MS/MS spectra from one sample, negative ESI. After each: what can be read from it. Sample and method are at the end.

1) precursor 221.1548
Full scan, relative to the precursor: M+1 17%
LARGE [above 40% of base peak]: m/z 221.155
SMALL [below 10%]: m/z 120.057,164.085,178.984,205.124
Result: Composition C14H21O2-; not identified further. May be an in-source fragment. Eluted at 1.4 min. CE 77.

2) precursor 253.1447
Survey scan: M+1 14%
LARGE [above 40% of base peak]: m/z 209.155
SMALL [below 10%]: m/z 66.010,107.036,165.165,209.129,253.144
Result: Tentatively C=C1C(=O)OC(CCCCCCCC)C1C(=O)O (C14H22O4, [M-H]-). Eluted at 1.5 min. CE 77.
Chance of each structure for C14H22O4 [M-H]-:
- C=C1C(=O)OC(CCCCCCCC)C1C(=O)O: 60%
- other: 40%
Peaks:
- m/z 209.155 C13H21O2- (loss of CO2)
- m/z 253.144 C14H21O4- (precursor)

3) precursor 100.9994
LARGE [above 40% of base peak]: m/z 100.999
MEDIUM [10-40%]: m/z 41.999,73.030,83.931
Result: Composition C2HN2O3-; not identified further. This scan alone may not settle the call. The spectrum may be mixed. Eluted at 1.5 min. CE 77.

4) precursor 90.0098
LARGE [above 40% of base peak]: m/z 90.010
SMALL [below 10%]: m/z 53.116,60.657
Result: Ion formula probably C4N3-. This scan alone may not settle the call. Eluted at 1.4 min. CE 77.

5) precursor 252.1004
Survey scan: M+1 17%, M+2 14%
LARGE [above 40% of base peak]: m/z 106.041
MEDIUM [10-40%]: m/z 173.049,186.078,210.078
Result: [M-H]- of C12H11N7; a weak lead is Triamterene, Nc1nc(N)c2nc(-c3ccccc3)c(N)nc2n1 or something close to it. Eluted at 1.6 min. CE 77.
Chance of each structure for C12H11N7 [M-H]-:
- Triamterene, Nc1nc(N)c2nc(-c3ccccc3)c(N)nc2n1: 48%
- Cc1cc(C(=N)N)n2nc(-c3ccncc3)nc2n1: 5%
- other: 47%
Peaks:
- m/z 106.041 C5H4N3-

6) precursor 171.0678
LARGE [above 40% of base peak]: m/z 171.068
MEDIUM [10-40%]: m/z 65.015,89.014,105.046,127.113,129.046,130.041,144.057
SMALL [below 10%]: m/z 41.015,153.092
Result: Likely formula C9H8N4 ([M-H]-, ion C9H7N4-). This scan alone may not settle the call. The spectrum may be mixed. Eluted at 1.5 min. CE 77.
Peaks:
- m/z 65.015 C3HN2-
- m/z 105.046 C6H5N2- (loss of C3H2N2)
- m/z 129.046 C8H5N2- (loss of CH2N2)
- m/z 130.041 C7H4N3- (loss of C2H3N)
- m/z 144.057 C8H6N3- (loss of HCN)
- m/z 171.068 C9H7N4- (precursor)

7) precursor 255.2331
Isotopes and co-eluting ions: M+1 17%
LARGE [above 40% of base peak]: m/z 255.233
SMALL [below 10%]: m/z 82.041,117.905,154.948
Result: Composition C16H31O2-; not identified further. May be an in-source fragment. Eluted at 1.4 min. CE 77.

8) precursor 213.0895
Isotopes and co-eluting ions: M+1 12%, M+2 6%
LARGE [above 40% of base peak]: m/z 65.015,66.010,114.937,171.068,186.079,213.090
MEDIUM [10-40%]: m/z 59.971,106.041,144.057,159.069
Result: Ion formula probably C10H9N6-. Eluted at 1.5 min. CE 77.
Peaks:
- m/z 65.015 C3HN2-
- m/z 106.041 C5H4N3-
- m/z 144.057 C8H6N3- (loss of C2H3N3)
- m/z 159.069 C8H7N4- (loss of C2H2N2)
- m/z 171.068 C9H7N4- (loss of CH2N2)
- m/z 186.079 C9H8N5- (loss of HCN)
- m/z 213.090 C10H9N6- (precursor)

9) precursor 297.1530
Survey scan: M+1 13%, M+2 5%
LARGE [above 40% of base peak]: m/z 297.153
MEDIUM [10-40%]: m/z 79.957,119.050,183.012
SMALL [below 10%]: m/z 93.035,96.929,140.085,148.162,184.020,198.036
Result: [M-H]- of C16H26O3S; a weak lead is 4-decan-3-ylbenzenesulfonic acid, CCCCCCCC(CC)c1ccc(S(=O)(=O)O)cc1 or something close to it. Eluted at 1.4 min. CE 77.
Chance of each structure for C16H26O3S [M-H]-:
- 4-decan-3-ylbenzenesulfonic acid, CCCCCCCC(CC)c1ccc(S(=O)(=O)O)cc1: 26%
- 4-decan-5-ylbenzenesulfonic acid, CCCCCC(CCCC)c1ccc(S(=O)(=O)O)cc1: 13%
- C10-LAS, CCCCCCC(CCC)c1ccc(S(=O)(=O)O)cc1: 10%
- 4-decan-2-ylbenzenesulfonic acid, CCCCCCCCC(C)c1ccc(S(=O)(=O)O)cc1: 9%
- other: 42%
Peaks:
- m/z 93.035 C6H5O-
- m/z 119.050 C8H7O-
- m/z 183.012 C8H7O3S-
- m/z 184.020 C8H8O3S-•
- m/z 297.153 C16H25O3S- (precursor)

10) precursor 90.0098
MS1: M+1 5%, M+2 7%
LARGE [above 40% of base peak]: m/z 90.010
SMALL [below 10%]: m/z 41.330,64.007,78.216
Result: Ion formula probably C4N3-. This scan alone may not settle the call. Eluted at 1.5 min. CE 77.

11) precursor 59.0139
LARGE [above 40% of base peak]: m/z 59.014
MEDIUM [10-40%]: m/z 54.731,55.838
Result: Composition C2H3O2-; not identified further. This scan alone may not settle the call. Eluted at 1.4 min. CE 77.

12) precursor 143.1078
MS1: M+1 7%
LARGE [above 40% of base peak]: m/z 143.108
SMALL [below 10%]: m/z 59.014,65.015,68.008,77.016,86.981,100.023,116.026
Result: Likely formula C8H16O2 ([M-H]-, ion C8H15O2-). Eluted at 1.4 min. CE 77.

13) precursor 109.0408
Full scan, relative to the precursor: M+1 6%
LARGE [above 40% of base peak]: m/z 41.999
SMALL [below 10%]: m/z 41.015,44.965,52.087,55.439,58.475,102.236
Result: Composition C5H5N2O-; not identified further. Eluted at 1.4 min. CE 77.
Chance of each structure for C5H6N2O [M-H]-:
- 1,2-dihydrodiazepin-5-one, O=C1C=CNNC=C1: 8%
- 1-Acetylimidazole, CC(=O)n1ccnc1: 4%
- other: 88%
Peaks:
- m/z 41.999 CNO- (loss of C4H5N)

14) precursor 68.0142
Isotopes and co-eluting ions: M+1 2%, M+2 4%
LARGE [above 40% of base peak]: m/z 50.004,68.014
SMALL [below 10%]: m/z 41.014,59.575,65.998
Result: Likely formula C3H3NO ([M-H]-, ion C3H2NO-). Eluted at 1.5 min. CE 77.
Chance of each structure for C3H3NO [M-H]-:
- Propiolamide, C#CC(N)=O: 10%
- 3-oxopropanenitrile, N#CCC=O: 8%
- 2-aminocycloprop-2-en-1-one, Nc1cc1=O: 7%
- Acetyl cyanide, CC(=O)C#N: 6%
- other: 69%
Peaks:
- m/z 50.004 C3N- (loss of H2O)
- m/z 68.014 C3H2NO- (precursor)

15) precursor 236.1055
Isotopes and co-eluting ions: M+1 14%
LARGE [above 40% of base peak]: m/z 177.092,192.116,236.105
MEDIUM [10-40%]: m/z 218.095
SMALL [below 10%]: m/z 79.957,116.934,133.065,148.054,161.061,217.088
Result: Losses from the precursor: H2O to 218.095, CO2 to 192.116. Tentative formulas, best first: C9H19NO4P-, score 0.16. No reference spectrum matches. Eluted at 1.4 min. CE 77.

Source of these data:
Source: Escherichia coli
Mass spectrometer: Thermo Orbitrap Exploris 240
Strain: clinical isolate
Time: 4 h
Treatment: untreated growth control
Material: bacterial cell pellet
Data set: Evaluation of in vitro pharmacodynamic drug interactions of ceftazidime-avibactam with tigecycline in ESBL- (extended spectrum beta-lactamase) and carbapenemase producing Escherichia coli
